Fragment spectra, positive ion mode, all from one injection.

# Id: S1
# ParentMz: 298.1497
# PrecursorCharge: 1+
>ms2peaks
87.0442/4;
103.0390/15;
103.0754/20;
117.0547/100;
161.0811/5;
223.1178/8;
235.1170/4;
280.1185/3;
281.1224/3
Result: [M+NH4]+ of C11H20O8; best candidate, uncertain: COC(=O)COCCOCCOCCOCC(=O)O. Likely class: Carboxylic acids and derivatives. Estimated probability 0.57. It comes off at 3.6 min.
Structure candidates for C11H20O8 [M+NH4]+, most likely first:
  COC(=O)COCCOCCOCCOCC(=O)O (57%)
  none of these (43%)
Annotated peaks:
  235.1170 C10H19O6+
  223.1178 C9H19O6+
  161.0811 C7H13O4+
  117.0547 C5H9O3+
  103.0754 C5H11O2+
  103.0390 C4H7O3+

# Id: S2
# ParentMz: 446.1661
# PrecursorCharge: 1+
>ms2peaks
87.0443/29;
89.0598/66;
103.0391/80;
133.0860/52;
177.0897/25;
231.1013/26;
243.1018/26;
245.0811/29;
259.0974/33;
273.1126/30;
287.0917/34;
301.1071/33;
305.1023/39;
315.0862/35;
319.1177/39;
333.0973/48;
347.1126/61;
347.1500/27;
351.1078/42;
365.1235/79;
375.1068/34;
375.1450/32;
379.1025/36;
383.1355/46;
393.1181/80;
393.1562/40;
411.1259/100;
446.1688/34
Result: Ion formula C19H28NO11+; adduct and structure open. Estimated probability 0.95. It comes off at 3.8 min.
Annotated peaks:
  446.1688 C19H28NO11+ precursor
  393.1181 C19H21O9+
  379.1025 C18H19O9+
  375.1068 C19H19O8+
  365.1235 C18H21O8+
  351.1078 C17H19O8+
  347.1126 C18H19O7+
  333.0973 C17H17O7+
  319.1177 C17H19O6+
  315.0862 C17H15O6+
  305.1023 C16H17O6+
  301.1071 C17H17O5+
  287.0917 C16H15O5+
  273.1126 C16H17O4+
  245.0811 C14H13O4+
  243.1018 C15H15O3+
  231.1013 C14H15O3+
  133.0860 C6H13O3+
  103.0391 C4H7O3+
  89.0598 C4H9O2+
  87.0443 C4H7O2+

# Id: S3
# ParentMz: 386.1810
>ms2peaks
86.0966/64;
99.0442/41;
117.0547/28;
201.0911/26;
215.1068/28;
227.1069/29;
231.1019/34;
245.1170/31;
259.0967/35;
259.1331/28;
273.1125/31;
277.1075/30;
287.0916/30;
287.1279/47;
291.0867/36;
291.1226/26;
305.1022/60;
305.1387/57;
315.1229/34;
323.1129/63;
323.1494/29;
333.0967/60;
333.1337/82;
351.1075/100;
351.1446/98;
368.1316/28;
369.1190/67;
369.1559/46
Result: Ion formula C18H28NO8+; adduct and structure open. Estimated probability 1.00. It comes off at 3.8 min.
Annotated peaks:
  351.1446 C18H23O7+
  333.1337 C18H21O6+
  323.1494 C17H23O6+
  323.1129 C16H19O7+
  315.1229 C18H19O5+
  305.1387 C17H21O5+
  305.1022 C16H17O6+
  291.1226 C16H19O5+
  291.0867 C15H15O6+
  287.1279 C17H19O4+
  287.0916 C16H15O5+
  277.1075 C15H17O5+
  273.1125 C16H17O4+
  259.1331 C16H19O3+
  259.0967 C15H15O4+
  245.1170 C15H17O3+
  227.1069 C15H15O2+
  201.0911 C13H13O2+
  117.0547 C5H9O3+
  99.0442 C5H7O2+

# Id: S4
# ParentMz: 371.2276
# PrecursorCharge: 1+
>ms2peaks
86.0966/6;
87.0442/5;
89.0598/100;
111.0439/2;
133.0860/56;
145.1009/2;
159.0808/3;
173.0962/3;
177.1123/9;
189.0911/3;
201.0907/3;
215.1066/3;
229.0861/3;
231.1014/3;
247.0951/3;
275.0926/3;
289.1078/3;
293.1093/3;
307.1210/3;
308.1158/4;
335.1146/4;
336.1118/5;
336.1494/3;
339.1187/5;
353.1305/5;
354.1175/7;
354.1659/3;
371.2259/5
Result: [M+H]+ of C16H34O9; best candidate, uncertain: Octaethylene glycol, OCCOCCOCCOCCOCCOCCOCCOCCO. Estimated probability 0.64. It comes off at 3.6 min.
Structure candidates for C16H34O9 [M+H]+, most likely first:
  Octaethylene glycol, OCCOCCOCCOCCOCCOCCOCCOCCO (64%)
  none of these (36%)
Annotated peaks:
  371.2259 C16H35O9+ precursor
  177.1123 C8H17O4+
  133.0860 C6H13O3+
  89.0598 C4H9O2+
  87.0442 C4H7O2+

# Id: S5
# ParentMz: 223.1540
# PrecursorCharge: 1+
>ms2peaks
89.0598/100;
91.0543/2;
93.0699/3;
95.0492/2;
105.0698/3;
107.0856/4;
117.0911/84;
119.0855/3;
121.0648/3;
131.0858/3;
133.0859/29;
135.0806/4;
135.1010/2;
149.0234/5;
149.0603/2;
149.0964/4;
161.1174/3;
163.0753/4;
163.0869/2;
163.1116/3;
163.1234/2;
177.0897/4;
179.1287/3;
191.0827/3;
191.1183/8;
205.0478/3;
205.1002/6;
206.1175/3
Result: [M+H]+ of C10H22O5; best candidate, uncertain: 3,6,9,12-Tetraoxatetradecan-1-ol, CCOCCOCCOCCOCCO. Likely class: Organooxygen compounds. Estimated probability 0.58. It comes off at 3.5 min.
Structure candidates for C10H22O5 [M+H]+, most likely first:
  3,6,9,12-Tetraoxatetradecan-1-ol, CCOCCOCCOCCOCCO (58%)
  none of these (42%)
Annotated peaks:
  133.0859 C6H13O3+
  117.0911 C6H13O2+
  89.0598 C4H9O2+

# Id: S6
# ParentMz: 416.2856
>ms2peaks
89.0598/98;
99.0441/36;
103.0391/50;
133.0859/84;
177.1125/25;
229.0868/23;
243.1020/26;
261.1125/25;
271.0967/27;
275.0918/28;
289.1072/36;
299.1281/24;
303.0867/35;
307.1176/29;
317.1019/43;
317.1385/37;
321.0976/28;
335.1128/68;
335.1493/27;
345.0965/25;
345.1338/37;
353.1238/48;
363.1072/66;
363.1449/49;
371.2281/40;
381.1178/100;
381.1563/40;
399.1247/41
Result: Ion formula C18H42NO9+; adduct and structure open. A better scan would help confirm this. Some main peaks are unassigned, so the spectrum may be mixed. It comes off at 3.7 min.

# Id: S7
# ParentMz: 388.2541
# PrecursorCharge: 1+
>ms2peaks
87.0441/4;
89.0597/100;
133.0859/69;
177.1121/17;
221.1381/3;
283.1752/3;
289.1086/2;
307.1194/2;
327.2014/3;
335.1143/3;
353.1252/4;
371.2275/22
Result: [M+NH4]+ of C16H34O9; best candidate, uncertain: Octaethylene glycol, OCCOCCOCCOCCOCCOCCOCCOCCO. Likely class: Organooxygen compounds. Estimated probability 0.60. It comes off at 3.6 min.
Structure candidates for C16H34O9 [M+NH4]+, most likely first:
  Octaethylene glycol, OCCOCCOCCOCCOCCOCCOCCOCCO (60%)
  none of these (40%)
Annotated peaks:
  371.2275 C16H35O9+
  177.1121 C8H17O4+
  133.0859 C6H13O3+
  89.0597 C4H9O2+
  87.0441 C4H7O2+

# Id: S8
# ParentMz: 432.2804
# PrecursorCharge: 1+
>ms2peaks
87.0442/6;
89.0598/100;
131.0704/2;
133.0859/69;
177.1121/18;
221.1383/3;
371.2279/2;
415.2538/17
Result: Likely Nonaethylene glycol, OCCOCCOCCOCCOCCOCCOCCOCCOCCO (C18H38O10, [M+NH4]+). Likely class: Organooxygen compounds. Estimated probability 0.88. It comes off at 3.9 min.
Structure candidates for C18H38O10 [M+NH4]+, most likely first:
  Nonaethylene glycol, OCCOCCOCCOCCOCCOCCOCCOCCOCCO (88%)
  none of these (12%)
Annotated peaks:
  415.2538 C18H39O10+
  177.1121 C8H17O4+
  133.0859 C6H13O3+
  89.0598 C4H9O2+
  87.0442 C4H7O2+

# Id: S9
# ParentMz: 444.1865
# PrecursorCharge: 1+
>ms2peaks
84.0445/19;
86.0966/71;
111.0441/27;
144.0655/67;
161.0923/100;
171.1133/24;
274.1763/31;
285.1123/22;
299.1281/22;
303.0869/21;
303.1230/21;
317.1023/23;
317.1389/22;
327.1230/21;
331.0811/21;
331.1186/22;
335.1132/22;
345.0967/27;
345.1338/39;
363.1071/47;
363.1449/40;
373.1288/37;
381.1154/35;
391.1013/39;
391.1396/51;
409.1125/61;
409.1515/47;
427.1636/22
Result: Ion formula C20H30NO10+; adduct and structure open. A better scan would help confirm this. Estimated probability 0.97. It comes off at 3.6 min.
Annotated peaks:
  391.1396 C20H23O8+
  373.1288 C20H21O7+
  363.1449 C19H23O7+
  363.1071 C18H19O8+
  345.1338 C19H21O6+
  345.0967 C18H17O7+
  335.1132 C17H19O7+
  331.1186 C18H19O6+
  331.0811 C17H15O7+
  327.1230 C19H19O5+
  317.1389 C18H21O5+
  317.1023 C17H17O6+
  303.1230 C17H19O5+
  299.1281 C18H19O4+
  285.1123 C17H17O4+
  111.0441 C6H7O2+

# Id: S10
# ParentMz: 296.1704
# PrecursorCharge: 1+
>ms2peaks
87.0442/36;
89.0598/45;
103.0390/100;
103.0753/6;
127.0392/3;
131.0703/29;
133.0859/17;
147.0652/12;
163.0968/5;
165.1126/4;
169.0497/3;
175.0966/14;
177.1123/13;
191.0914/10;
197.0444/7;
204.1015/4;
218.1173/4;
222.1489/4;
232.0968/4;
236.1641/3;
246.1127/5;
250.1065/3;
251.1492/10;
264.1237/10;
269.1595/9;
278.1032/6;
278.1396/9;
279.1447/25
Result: [M+NH4]+ of C12H22O7; best candidate, uncertain: 1,4,7,10,13,16-hexaoxacyclooctadecan-2-one, O=C1COCCOCCOCCOCCOCCO1. Estimated probability 0.65. It comes off at 3.7 min.
Structure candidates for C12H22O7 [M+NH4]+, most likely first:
  1,4,7,10,13,16-hexaoxacyclooctadecan-2-one, O=C1COCCOCCOCCOCCOCCO1 (65%)
  none of these (35%)
Annotated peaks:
  279.1447 C12H23O7+
  269.1595 C11H25O7+
  251.1492 C11H23O6+
  191.0914 C8H15O5+
  177.1123 C8H17O4+
  175.0966 C8H15O4+
  163.0968 C7H15O4+
  147.0652 C6H11O4+
  133.0859 C6H13O3+
  131.0703 C6H11O3+
  103.0753 C5H11O2+
  103.0390 C4H7O3+
  89.0598 C4H9O2+
  87.0442 C4H7O2+

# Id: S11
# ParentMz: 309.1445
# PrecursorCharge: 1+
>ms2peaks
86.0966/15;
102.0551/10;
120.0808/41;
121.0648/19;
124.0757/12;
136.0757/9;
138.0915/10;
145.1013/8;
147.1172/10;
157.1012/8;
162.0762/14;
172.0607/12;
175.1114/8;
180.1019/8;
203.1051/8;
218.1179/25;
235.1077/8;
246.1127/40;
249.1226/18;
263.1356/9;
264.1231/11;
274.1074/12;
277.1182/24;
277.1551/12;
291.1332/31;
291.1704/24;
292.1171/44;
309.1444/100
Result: Ion formula C15H21N2O5+; adduct and structure open. Estimated probability 0.99. It comes off at 3.9 min.
Annotated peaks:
  309.1444 C15H21N2O5+ precursor
  291.1332 C15H19N2O4+
  277.1182 C14H17N2O4+
  274.1074 C15H16NO4+
  264.1231 C14H18NO4+
  249.1226 C13H17N2O3+
  246.1127 C14H16NO3+
  235.1077 C12H15N2O3+
  218.1179 C13H16NO2+
  180.1019 C10H14NO2+
  175.1114 C12H15O+
  172.0607 C7H10NO4+
  162.0762 C6H12NO4+
  157.1012 C12H13+
  147.1172 C11H15+
  145.1013 C11H13+
  138.0915 C8H12NO+
  136.0757 C8H10NO+
  124.0757 C7H10NO+
  121.0648 C8H9O+
  120.0808 C8H10N+
  102.0551 C4H8NO2+
  86.0966 C5H12N+

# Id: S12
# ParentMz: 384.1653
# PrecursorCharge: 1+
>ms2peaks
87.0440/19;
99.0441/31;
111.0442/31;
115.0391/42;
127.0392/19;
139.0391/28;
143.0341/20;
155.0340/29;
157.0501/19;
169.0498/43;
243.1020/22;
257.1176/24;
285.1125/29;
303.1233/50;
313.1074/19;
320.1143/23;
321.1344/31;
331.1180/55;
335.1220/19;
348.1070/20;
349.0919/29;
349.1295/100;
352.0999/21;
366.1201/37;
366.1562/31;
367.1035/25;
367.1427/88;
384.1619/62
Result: Losses from the precursor: H2O + NH3 to 349.1295. Fragments with one fitting formula: 169.0498 C8H9O4+, 157.0501 C7H9O4+, 155.0340 C7H7O4+, 143.0341 C6H7O4+, 139.0391 C7H7O3+, 127.0392 C6H7O3+, 115.0391 C5H7O3+, 111.0442 C6H7O2+, 99.0441 C5H7O2+, 87.0440 C4H7O2+. It comes off at 3.5 min.

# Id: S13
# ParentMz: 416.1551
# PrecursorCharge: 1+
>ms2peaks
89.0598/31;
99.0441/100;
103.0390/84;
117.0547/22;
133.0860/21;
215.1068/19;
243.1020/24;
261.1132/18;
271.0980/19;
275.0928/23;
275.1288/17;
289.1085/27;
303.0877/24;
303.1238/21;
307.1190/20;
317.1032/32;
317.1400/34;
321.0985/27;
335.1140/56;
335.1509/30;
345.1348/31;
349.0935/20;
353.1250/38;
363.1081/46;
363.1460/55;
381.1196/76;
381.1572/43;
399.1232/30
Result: Likely formula C18H22O10 ([M+NH4]+, ion C18H26NO10+). It comes off at 3.8 min.

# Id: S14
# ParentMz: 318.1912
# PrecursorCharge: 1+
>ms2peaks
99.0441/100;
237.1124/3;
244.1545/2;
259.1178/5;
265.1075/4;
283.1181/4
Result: Best ion formula, uncertain: C15H28NO6+. Estimated probability 0.72. It comes off at 3.6 min.
Annotated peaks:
  259.1178 C12H19O6+
  99.0441 C5H7O2+

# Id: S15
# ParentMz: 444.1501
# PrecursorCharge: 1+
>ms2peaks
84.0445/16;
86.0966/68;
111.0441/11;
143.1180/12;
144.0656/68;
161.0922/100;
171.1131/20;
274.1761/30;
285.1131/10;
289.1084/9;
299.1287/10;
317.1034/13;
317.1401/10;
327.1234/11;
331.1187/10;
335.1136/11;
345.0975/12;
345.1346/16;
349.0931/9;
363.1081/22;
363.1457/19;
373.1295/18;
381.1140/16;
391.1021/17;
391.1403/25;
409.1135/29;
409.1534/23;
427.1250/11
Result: Ion formula C19H26NO11+; adduct and structure open. A better scan would help confirm this. It comes off at 3.6 min.

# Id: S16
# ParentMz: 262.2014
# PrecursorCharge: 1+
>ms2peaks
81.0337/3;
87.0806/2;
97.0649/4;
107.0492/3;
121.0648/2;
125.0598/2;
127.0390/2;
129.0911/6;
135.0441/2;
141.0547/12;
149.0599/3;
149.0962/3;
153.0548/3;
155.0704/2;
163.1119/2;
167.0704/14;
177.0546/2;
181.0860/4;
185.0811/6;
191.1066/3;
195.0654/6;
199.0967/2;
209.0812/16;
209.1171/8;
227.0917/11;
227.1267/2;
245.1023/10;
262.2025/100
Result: Best ion formula, uncertain: C13H28NO4+. A better scan would help confirm this. It comes off at 3.6 min.

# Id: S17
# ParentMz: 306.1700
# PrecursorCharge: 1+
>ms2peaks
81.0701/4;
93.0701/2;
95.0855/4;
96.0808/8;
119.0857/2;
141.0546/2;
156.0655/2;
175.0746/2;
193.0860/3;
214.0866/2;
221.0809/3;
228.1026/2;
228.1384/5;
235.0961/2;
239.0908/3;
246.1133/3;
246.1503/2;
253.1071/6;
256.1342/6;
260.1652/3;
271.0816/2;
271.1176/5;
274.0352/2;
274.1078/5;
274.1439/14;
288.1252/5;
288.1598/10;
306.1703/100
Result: Likely formula C17H23NO4 ([M+H]+, ion C17H24NO4+). Estimated probability 0.85. It comes off at 3.7 min.
Annotated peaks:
  306.1703 C17H24NO4+ precursor
  288.1598 C17H22NO3+
  274.1439 C16H20NO3+
  260.1652 C16H22NO2+
  256.1342 C16H18NO2+
  246.1133 C14H16NO3+
  235.0961 C13H15O4+
  228.1384 C15H18NO+
  228.1026 C14H14NO2+
  221.0809 C12H13O4+
  193.0860 C11H13O3+
  175.0746 C11H11O2+
  156.0655 C7H10NO3+
  141.0546 C7H9O3+
  119.0857 C9H11+
  96.0808 C6H10N+
  95.0855 C7H11+
  93.0701 C7H9+
  81.0701 C6H9+

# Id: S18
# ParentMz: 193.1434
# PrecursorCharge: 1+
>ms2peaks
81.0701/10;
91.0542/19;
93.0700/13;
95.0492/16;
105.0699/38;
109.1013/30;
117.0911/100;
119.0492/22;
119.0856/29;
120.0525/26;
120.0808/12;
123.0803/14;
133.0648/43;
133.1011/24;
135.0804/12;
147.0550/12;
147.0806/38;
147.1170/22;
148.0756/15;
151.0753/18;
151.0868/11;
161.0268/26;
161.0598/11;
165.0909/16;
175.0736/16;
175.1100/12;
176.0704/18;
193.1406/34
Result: Fragments with one fitting formula: 120.0808 C8H10N+, 117.0911 C6H13O2+. It comes off at 3.6 min.

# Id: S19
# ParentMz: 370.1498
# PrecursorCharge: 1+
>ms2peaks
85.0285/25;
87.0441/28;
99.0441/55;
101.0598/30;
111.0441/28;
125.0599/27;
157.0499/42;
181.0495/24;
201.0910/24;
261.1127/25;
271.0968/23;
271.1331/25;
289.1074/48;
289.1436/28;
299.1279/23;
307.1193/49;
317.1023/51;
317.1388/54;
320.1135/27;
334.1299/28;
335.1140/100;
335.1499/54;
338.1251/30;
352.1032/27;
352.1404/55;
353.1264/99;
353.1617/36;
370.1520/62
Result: Ion formula C17H24NO8+; adduct and structure open. Estimated probability 0.99. It comes off at 3.5 min.
Annotated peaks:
  370.1520 C17H24NO8+ precursor
  320.1135 C16H18NO6+
  317.1023 C17H17O6+
  289.1074 C16H17O5+
  271.0968 C16H15O4+
  261.1127 C15H17O4+
  201.0910 C13H13O2+
  181.0495 C9H9O4+
  157.0499 C7H9O4+
  125.0599 C7H9O2+
  111.0441 C6H7O2+
  101.0598 C5H9O2+
  99.0441 C5H7O2+
  87.0441 C4H7O2+
  85.0285 C4H5O2+

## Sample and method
Source given for the study: environmental samples
Mass spectrometer: Q Exactive
Study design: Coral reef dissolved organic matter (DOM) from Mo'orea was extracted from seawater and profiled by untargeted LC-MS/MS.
Material: seawater DOM (PPL extract)
Setting: coral reef, Mo'orea
Method: Q Exactive LC-MS/MS, PPL extract
Dataset: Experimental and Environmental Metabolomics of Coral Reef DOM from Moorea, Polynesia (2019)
